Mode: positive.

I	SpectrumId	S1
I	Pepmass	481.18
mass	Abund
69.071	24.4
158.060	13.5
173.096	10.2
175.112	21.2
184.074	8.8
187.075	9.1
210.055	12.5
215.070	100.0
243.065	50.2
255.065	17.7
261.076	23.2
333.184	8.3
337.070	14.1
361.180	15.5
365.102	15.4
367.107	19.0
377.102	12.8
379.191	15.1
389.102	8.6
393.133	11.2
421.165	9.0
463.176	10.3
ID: Probably not a sample metabolite as such: calcium adduct ion, CaC17H35N3O8S+. It comes off at 41.1 min.

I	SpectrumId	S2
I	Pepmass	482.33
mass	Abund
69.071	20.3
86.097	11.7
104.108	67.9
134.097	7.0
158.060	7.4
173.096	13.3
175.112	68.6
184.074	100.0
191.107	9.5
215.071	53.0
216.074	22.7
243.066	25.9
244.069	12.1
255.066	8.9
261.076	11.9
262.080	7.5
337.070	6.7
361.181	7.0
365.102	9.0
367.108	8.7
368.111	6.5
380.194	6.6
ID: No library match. Formula: undetermined. Small ions: 134.097 C9H12N+, 104.108 C5H14NO+. Commonly read as 104.108 (choline), though other structures fit. It comes off at 41.0 min.

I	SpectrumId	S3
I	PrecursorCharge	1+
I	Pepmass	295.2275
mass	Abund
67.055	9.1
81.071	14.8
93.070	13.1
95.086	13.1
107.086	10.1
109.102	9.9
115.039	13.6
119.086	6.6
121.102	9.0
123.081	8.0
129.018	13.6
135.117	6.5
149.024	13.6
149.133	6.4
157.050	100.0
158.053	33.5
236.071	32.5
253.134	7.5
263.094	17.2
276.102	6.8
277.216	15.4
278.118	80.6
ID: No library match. Formula: undetermined. Small ions: 149.133 C11H17+, 135.117 C10H15+, 123.081 C8H11O+, 121.102 C9H13+, 119.086 C9H11+, 115.039 C5H7O3+, 109.102 C8H13+, 107.086 C8H11+, 95.086 C7H11+, 93.070 C7H9+. It comes off at 41.1 min.

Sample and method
Species: Aspergillus terreus
Instrument: Q Exactive
Title: FAC-MS A terreus
